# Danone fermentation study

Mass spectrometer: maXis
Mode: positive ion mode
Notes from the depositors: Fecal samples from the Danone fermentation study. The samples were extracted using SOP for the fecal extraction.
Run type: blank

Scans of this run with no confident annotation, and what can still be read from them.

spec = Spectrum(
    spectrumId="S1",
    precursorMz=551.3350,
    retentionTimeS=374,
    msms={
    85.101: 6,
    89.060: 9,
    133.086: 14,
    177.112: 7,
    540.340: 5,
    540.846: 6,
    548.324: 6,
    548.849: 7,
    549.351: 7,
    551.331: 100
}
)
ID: Low-mass fragments fit 89.060 C4H9O2+, 85.101 C6H13+. Often a marker: 89.060 (polyethylene glycol unit); isomers are possible.

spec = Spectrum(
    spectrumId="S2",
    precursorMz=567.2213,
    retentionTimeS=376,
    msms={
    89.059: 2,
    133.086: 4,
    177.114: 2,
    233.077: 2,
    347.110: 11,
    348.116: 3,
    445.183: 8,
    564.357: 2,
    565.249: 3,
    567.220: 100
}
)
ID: Best ion formula, uncertain: C29H36NaO10+. A better scan would help confirm this.

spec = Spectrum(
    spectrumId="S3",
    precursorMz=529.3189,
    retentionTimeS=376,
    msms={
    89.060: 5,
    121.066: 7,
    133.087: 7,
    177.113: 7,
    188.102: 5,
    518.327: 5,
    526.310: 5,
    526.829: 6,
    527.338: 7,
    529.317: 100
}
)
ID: Low-mass fragments fit 133.087 C6H13O3+, 89.060 C4H9O2+. Often a marker: 133.087 (polyethylene glycol unit), 89.060 (polyethylene glycol unit); isomers are possible.

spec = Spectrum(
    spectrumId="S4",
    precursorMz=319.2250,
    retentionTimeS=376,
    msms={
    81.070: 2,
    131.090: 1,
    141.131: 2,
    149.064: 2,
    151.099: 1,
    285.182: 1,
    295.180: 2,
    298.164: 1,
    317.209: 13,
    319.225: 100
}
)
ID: Composition C18H32NaO3+; not identified further. Another ion of the same compound would help confirm this.

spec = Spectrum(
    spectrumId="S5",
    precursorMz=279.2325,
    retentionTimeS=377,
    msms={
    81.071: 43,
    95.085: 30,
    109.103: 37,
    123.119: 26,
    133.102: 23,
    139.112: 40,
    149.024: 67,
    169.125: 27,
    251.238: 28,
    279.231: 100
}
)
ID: Composition C18H31O2+; not identified further.

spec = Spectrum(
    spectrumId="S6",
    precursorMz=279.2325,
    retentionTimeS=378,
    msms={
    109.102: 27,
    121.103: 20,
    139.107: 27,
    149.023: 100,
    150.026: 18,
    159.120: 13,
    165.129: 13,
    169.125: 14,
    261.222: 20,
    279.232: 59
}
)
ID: Best ion formula, uncertain: C18H31O2+. Much of the strong signal is not assigned to this ion.

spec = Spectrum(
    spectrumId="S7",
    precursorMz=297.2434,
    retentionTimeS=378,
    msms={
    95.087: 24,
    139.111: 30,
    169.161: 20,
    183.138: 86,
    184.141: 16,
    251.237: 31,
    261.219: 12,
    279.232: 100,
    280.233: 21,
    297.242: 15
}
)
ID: Likely formula C18H32O3 ([M+H]+, ion C18H33O3+).

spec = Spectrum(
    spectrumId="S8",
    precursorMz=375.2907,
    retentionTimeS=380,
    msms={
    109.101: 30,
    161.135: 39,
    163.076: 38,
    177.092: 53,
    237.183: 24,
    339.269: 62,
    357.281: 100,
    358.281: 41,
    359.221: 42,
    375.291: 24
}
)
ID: Composition C24H39O3+; not identified further.

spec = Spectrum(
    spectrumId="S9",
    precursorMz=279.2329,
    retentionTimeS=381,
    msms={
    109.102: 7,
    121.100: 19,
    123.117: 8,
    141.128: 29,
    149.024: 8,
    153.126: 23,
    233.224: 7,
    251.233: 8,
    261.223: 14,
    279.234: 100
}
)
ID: Composition C18H31O2+; not identified further.

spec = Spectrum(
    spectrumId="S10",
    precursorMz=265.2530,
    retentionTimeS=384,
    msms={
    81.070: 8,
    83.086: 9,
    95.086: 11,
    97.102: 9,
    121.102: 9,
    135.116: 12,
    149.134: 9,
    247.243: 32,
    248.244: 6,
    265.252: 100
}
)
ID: Composition C18H33O+; not identified further. Class: Fatty Acyls.

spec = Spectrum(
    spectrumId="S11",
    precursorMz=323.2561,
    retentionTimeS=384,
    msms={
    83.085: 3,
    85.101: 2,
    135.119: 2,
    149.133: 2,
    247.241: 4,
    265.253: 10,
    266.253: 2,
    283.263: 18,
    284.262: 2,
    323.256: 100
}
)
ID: Best ion formula, uncertain: C18H36NaO3+.

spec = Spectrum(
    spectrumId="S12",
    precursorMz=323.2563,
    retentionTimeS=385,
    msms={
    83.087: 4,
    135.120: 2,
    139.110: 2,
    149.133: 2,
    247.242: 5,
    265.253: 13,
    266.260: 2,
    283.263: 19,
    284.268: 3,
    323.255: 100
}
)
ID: Best ion formula, uncertain: C18H36NaO3+.

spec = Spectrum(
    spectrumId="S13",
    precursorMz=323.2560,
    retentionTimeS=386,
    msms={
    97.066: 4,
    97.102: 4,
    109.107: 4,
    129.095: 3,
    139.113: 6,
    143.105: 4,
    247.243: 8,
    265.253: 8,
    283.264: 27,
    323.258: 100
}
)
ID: Best ion formula, uncertain: C18H36NaO3+.

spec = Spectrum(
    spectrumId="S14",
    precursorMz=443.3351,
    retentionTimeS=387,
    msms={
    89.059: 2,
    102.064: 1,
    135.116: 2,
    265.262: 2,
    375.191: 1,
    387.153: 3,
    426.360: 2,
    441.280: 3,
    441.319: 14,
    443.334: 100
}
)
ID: Low-mass fragments fit 89.059 C4H9O2+.

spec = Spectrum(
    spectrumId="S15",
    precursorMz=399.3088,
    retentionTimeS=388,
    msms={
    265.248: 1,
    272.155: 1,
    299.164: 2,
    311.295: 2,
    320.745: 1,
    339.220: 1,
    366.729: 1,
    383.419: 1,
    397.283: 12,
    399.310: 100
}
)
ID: No annotation.

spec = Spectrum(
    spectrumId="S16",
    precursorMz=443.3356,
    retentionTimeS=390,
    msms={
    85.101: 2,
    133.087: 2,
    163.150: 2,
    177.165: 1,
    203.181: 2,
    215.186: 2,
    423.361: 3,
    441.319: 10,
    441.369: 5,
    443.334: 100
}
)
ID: Low-mass fragments fit 163.150 C12H19+, 133.087 C6H13O3+. Often a marker: 133.087 (polyethylene glycol unit); isomers are possible.

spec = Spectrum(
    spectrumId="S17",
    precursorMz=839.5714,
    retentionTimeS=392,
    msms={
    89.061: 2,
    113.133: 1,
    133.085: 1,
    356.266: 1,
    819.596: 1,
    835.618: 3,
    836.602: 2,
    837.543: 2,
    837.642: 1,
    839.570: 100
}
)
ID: Low-mass fragments fit 113.133 C8H17+, 89.061 C4H9O2+. Often a marker: 89.061 (polyethylene glycol unit); isomers are possible.

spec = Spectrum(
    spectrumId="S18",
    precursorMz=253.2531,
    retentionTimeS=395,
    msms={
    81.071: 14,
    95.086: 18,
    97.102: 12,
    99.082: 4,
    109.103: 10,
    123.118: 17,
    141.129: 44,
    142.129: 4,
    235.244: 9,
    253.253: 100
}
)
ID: Best ion formula, uncertain: C17H33O+. The call may need more than this one scan.

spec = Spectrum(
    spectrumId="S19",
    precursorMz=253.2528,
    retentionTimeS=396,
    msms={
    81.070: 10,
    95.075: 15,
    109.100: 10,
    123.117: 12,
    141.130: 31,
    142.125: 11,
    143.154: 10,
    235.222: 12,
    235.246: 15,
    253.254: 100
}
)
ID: Best ion formula, uncertain: C17H33O+.

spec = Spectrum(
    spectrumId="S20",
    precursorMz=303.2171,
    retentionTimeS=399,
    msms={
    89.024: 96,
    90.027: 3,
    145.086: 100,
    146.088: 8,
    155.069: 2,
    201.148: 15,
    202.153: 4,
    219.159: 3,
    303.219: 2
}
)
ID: Likely dibutyl 2-butoxybutanedioate, CCCCOC(=O)CC(OCCCC)C(=O)OCCCC (C16H30O5, [M+H]+).
Structure candidates for C16H30O5 [M+H]+, most likely first: dibutyl 2-butoxybutanedioate, CCCCOC(=O)CC(OCCCC)C(=O)OCCCC (72%) | bis(2-methylpropyl) 2-(2-methylpropoxy)butanedioate, CC(C)COC(=O)CC(OCC(C)C)C(=O)OCC(C)C (3%) | other (25%)

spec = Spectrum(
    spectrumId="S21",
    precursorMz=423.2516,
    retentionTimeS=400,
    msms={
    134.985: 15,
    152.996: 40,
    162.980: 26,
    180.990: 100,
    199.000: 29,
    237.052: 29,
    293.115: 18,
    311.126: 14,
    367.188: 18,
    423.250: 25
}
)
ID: Likely dibutyl 2-dibutoxyphosphorylbutanedioate, CCCCOC(=O)CC(C(=O)OCCCC)P(=O)(OCCCC)OCCCC (C20H39O7P, [M+H]+).
Structure candidates for C20H39O7P [M+H]+, most likely first: dibutyl 2-dibutoxyphosphorylbutanedioate, CCCCOC(=O)CC(C(=O)OCCCC)P(=O)(OCCCC)OCCCC (76%) | other (24%)

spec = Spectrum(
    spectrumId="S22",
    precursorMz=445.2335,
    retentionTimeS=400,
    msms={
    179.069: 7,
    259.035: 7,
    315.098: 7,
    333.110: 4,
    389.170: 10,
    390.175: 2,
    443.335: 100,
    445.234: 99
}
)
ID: Best ion formula, uncertain: C20H39NaO7P+.

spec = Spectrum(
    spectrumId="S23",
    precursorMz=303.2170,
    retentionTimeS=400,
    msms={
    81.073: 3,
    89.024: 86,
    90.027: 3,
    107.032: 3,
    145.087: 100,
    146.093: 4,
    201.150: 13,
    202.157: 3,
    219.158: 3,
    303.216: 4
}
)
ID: Likely dibutyl 2-butoxybutanedioate, CCCCOC(=O)CC(OCCCC)C(=O)OCCCC (C16H30O5, [M+H]+).
Structure candidates for C16H30O5 [M+H]+, most likely first: dibutyl 2-butoxybutanedioate, CCCCOC(=O)CC(OCCCC)C(=O)OCCCC (72%) | bis(2-methylpropyl) 2-(2-methylpropoxy)butanedioate, CC(C)COC(=O)CC(OCC(C)C)C(=O)OCC(C)C (3%) | other (25%)

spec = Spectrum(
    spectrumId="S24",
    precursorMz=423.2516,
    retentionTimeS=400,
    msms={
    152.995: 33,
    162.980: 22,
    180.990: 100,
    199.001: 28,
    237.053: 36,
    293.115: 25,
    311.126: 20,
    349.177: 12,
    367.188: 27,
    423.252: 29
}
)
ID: Likely dibutyl 2-dibutoxyphosphorylbutanedioate, CCCCOC(=O)CC(C(=O)OCCCC)P(=O)(OCCCC)OCCCC (C20H39O7P, [M+H]+).
Structure candidates for C20H39O7P [M+H]+, most likely first: dibutyl 2-dibutoxyphosphorylbutanedioate, CCCCOC(=O)CC(C(=O)OCCCC)P(=O)(OCCCC)OCCCC (76%) | other (24%)

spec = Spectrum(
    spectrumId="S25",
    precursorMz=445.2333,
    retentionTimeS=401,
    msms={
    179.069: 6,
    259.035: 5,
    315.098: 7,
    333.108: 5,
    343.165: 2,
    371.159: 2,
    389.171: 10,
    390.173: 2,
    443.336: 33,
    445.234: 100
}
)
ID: Best ion formula, uncertain: C20H39NaO7P+.

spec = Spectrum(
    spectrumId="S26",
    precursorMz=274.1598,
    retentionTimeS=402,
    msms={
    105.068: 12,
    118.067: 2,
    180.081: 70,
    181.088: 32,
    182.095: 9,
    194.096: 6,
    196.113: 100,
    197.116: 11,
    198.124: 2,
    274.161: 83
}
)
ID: Likely formula C20H19N ([M+H]+, ion C20H20N+). Class: Benzene and substituted derivatives. A better scan would help confirm this.

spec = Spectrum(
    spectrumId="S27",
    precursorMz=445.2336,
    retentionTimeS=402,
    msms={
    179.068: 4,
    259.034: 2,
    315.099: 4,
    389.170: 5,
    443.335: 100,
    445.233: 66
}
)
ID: Composition C20H39NaO7P+; not identified further. Another ion of the same compound would help confirm this. Much of the strong signal is not assigned to this ion.

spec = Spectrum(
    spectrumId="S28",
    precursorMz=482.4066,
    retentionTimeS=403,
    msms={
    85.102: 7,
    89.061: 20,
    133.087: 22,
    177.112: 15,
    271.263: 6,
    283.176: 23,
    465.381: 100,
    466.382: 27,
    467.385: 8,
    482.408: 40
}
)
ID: Likely formula C25H52O7 ([M+NH4]+, ion C25H56NO7+). Class: Organooxygen compounds.
Structure candidates for C25H52O7 [M+NH4]+, most likely first: CCCCCCCCCCCCCOCCOCCOCCOCCOCCOCCO (33%) | CC(C)CCCCCCCCCCOCCOCCOCCOCCOCCOCCO (15%) | other (52%)

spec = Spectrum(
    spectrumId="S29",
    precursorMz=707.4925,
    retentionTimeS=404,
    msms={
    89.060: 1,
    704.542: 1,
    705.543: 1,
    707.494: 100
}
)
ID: Composition C35H72NaO12+; not identified further. Another ion of the same compound would help confirm this.

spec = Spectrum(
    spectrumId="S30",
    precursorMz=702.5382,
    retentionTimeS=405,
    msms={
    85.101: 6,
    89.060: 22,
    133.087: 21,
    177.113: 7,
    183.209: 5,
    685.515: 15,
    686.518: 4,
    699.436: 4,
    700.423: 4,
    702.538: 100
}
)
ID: Tentatively CCCCCCCCCCCCCOCCOCCOCCOCCOCCOCCOCCOCCOCCOCCOCCO or a related isomer (C35H72O12, [M+NH4]+). Class: Organooxygen compounds.
Structure candidates for C35H72O12 [M+NH4]+, most likely first: CCCCCCCCCCCCCOCCOCCOCCOCCOCCOCCOCCOCCOCCOCCOCCO (41%) | CC(C)CCCCCCCCCCOCCOCCOCCOCCOCCOCCOCCOCCOCCOCCOCCO (7%) | other (52%)

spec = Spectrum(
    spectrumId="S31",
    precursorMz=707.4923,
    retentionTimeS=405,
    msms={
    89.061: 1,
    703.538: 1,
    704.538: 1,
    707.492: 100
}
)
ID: Composition C35H72NaO12+; not identified further. Another ion of the same compound would help confirm this.

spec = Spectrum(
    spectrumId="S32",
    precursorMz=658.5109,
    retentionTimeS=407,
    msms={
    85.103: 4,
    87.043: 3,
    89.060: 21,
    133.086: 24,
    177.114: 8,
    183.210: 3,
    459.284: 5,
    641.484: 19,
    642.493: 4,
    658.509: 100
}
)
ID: Low-mass fragments fit 89.060 C4H9O2+. Often a marker: 89.060 (polyethylene glycol unit); isomers are possible.

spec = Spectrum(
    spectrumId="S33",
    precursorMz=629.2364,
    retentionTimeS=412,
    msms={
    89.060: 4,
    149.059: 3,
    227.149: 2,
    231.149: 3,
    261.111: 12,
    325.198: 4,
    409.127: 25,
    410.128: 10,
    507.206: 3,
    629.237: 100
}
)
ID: Low-mass fragments fit 89.060 C4H9O2+.

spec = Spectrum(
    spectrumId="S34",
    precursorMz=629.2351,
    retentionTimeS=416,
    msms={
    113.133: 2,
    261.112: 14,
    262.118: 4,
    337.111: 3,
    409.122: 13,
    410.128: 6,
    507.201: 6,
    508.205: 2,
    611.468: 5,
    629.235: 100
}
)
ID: Low-mass fragments fit 113.133 C8H17+.
